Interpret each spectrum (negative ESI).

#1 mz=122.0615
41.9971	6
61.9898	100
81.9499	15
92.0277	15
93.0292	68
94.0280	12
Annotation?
Best ion formula, uncertain: C7H8NO-. Much of the strong signal is not assigned to this ion. Retention time: 1.6 min.

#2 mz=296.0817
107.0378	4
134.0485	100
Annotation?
[M-H]- of C11H15N5O3S; best candidate, uncertain: 5'-methylthioadenosine, CSCC1OC(n2cnc3c(N)ncnc32)C(O)C1O. (p = 0.52). Retention time: 1.6 min.
Possible structures for C11H15N5O3S [M-H]- (probability): 5'-methylthioadenosine, CSCC1OC(n2cnc3c(N)ncnc32)C(O)C1O: 0.52; something else: 0.48

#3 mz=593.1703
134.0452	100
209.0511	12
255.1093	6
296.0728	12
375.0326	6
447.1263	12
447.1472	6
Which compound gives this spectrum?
[2M-H]- of C11H15N5O3S; probably 5'-methylthioadenosine, CSCC1OC(n2cnc3c(N)ncnc32)C(O)C1O or a near isomer. Another ion of the same compound would help confirm this. (p = 0.72). Retention time: 1.6 min.
Peaks: 134.0452 C4H8NO4-

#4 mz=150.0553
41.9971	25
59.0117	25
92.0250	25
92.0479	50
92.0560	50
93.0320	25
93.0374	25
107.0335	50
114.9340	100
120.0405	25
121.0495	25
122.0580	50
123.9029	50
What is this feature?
Best ion formula, uncertain: C8H8NO2-. This scan alone may not settle the call. Much of the strong signal is not assigned to this ion. Retention time: 1.6 min.

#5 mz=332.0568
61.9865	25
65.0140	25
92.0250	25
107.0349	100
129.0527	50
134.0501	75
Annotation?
Best ion formula, uncertain: C11H15ClN5O3S-. Another ion of the same compound would help confirm this. (p = 0.78). Retention time: 1.6 min.
Peaks: 65.0140 C3HN2-; 92.0250 C4H2N3-

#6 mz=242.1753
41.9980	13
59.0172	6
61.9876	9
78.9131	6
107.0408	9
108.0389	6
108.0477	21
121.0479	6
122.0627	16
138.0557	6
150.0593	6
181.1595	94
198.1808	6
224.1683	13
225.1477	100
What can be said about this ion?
Ion formula C13H24NO3-; adduct and structure open. This scan alone may not settle the call. Retention time: 1.6 min.

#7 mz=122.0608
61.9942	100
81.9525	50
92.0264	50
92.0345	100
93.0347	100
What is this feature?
Best ion formula, uncertain: C7H8NO-. Retention time: 1.6 min.

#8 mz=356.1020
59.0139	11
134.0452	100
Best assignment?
[M+CH3COO]- of C11H15N5O3S, probably 5'-methylthioadenosine, CSCC1OC(n2cnc3c(N)ncnc32)C(O)C1O. (p = 0.81). Retention time: 1.6 min.
Peaks: 59.0139 C2H3O2-; 134.0452 C4H8NO4-
Possible structures for C11H15N5O3S [M+CH3COO]- (probability): 5'-methylthioadenosine, CSCC1OC(n2cnc3c(N)ncnc32)C(O)C1O: 0.81; something else: 0.19

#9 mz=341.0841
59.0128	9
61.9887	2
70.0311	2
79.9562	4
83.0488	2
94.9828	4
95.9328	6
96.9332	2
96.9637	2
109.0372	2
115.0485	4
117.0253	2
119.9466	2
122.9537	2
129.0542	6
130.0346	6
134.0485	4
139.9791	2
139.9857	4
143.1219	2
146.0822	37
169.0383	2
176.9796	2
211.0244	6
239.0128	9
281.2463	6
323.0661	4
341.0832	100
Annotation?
By mass alone: 146.0822 C6H12NO3-, 70.0311 C3H4NO-, 59.0128 C2H3O2-. The spectrum may be mixed. Retention time: 1.7 min.

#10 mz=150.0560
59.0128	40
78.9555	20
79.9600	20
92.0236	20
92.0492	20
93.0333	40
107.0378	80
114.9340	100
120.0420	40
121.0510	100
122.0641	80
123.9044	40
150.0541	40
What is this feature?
C8H8NO2-; most likely C8H9NO2 as [M-H]-. No structure assigned. Retention time: 1.7 min.

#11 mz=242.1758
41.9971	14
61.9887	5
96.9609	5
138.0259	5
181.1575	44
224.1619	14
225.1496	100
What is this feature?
C13H24NO3-; most likely C13H25NO3 as [M-H]-. No structure assigned. Likely class: Fatty Acyls. This scan alone may not settle the call. (p = 0.92). Retention time: 1.7 min.
Peaks: 225.1496 C13H21O3-
Possible structures for C13H25NO3 [M-H]- (probability): 13-amino-13-oxotridecanoic acid, NC(=O)CCCCCCCCCCCC(=O)O (in silico): 0.14; something else: 0.86

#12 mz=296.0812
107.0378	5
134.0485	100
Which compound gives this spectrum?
[M-H]- of C11H15N5O3S; best candidate, uncertain: 5'-methylthioadenosine, CSCC1OC(n2cnc3c(N)ncnc32)C(O)C1O. (p = 0.52). Retention time: 1.7 min.
Possible structures for C11H15N5O3S [M-H]- (probability): 5'-methylthioadenosine, CSCC1OC(n2cnc3c(N)ncnc32)C(O)C1O: 0.52; something else: 0.48

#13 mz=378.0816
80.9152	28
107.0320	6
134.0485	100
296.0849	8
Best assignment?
Best ion formula, uncertain: C13H17N5NaO5S-. Another ion of the same compound would help confirm this. (p = 0.75). Retention time: 1.7 min.

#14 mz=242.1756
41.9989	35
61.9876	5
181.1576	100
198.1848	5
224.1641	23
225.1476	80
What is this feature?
Ion formula C13H24NO3-; adduct and structure open. This scan alone may not settle the call. Retention time: 1.7 min.

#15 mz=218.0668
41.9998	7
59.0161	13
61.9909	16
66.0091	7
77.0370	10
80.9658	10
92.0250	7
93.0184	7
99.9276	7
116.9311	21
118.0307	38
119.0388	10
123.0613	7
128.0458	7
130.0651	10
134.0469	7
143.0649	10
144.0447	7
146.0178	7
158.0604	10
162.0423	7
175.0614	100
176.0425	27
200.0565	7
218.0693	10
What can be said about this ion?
Best ion formula, uncertain: C9H8N5O2-. This scan alone may not settle the call. (p = 0.73). Retention time: 1.8 min.
Peaks: 41.9998 CNO-; 92.0250 C4H2N3-; 118.0307 C7H4NO-; 134.0469 C5H4N5-; 162.0423 C6H4N5O-; 175.0614 C8H7N4O-; 200.0565 C9H6N5O-; 218.0693 C9H8N5O2- precursor

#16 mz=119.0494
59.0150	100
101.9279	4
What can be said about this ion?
Best ion formula, uncertain: C8H7O-. This scan alone may not settle the call. Much of the strong signal is not assigned to this ion. The spectrum may be mixed. Retention time: 1.8 min.

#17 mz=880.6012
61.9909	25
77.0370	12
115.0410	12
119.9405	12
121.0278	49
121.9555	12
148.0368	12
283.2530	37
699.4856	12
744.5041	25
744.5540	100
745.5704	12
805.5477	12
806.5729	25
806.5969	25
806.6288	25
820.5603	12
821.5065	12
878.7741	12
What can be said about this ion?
Best ion formula, uncertain: C49H87NO10P-. This scan alone may not settle the call. Retention time: 1.8 min.

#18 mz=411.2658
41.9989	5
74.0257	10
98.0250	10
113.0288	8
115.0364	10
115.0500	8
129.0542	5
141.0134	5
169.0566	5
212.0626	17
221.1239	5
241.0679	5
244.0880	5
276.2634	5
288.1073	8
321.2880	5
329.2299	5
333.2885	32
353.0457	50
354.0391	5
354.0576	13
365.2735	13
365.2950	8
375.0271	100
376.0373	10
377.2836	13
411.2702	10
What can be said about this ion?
By mass alone: 115.0500 C4H7N2O2-, 98.0250 C4H4NO2-, 74.0257 C2H4NO2-. Retention time: 1.9 min.

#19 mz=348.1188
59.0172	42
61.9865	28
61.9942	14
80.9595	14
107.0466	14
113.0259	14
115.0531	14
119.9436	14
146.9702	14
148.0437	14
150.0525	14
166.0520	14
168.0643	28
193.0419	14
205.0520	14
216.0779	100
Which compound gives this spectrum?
Best ion formula, uncertain: C16H18N3O6-. This scan alone may not settle the call. (p = 0.82) The spectrum may be mixed. Retention time: 1.9 min.
Peaks: 107.0466 C2H7N2O3-; 150.0525 C3H8N3O4-; 166.0520 C8H8NO3-; 205.0520 C11H9O4-; 216.0779 C11H10N3O2-

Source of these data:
Species: Homo sapiens
Instrument: ABI Sciex 6600 TripleTOF
Genotype: wild type
Material: Cultured cells
Strain: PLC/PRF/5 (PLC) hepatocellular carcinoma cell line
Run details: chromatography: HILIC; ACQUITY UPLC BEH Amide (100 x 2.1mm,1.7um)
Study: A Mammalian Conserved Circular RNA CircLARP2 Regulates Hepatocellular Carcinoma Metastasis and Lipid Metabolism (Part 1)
